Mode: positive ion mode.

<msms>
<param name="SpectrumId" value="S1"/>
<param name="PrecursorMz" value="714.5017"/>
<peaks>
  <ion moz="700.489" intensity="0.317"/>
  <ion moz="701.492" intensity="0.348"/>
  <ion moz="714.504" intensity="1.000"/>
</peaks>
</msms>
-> Tentative composition C37H74NNaO8P+. Another ion of the same compound would help confirm this.
